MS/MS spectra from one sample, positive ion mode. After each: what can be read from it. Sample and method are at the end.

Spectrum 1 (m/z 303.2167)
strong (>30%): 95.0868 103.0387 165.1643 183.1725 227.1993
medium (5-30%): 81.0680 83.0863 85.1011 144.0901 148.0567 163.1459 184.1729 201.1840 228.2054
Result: Ion formula probably C16H31O5+. The call may need more than this one scan. Retention time: 276 s.
Ranked candidates for C16H30O5 [M+H]+: 2-(2-dodecanoyloxyethoxy)acetic acid, CCCCCCCCCCCC(=O)OCCOCC(=O)O (0.10); not listed (0.90)

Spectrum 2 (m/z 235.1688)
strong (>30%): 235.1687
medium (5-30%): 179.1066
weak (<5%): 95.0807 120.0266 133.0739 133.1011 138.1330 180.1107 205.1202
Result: Neutral losses: C4H8 to 179.1066. Peaks explained: 205.1202 C13H17O2+, 179.1066 C11H15O2+, 133.1011 C10H13+. Likely formula C15H22O2 ([M+H]+, ion C15H23O2+). Retention time: 273 s.
Ranked candidates for C15H22O2 [M+H]+: 3,5-Ditert-butyl-4-hydroxybenzaldehyde, CC(C)(C)c1cc(C=O)cc(C(C)(C)C)c1O (0.31); 3,5-Di-tert-butylsalicylaldehyde, CC(C)(C)c1cc(C=O)c(O)c(C(C)(C)C)c1 (0.08); not listed (0.61)

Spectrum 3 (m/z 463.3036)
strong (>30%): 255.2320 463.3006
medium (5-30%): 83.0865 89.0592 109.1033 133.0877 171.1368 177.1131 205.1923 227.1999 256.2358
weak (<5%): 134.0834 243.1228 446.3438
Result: Low-mass fragments fit 89.0592 C4H9O2+. Commonly read as 89.0592 (polyethylene glycol unit), though other structures fit. Formula: undetermined. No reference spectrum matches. Retention time: 278 s.

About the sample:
Source: Homo sapiens
Instrument: maXis
Run details: method: maXis QTOF LC-MS
Dataset: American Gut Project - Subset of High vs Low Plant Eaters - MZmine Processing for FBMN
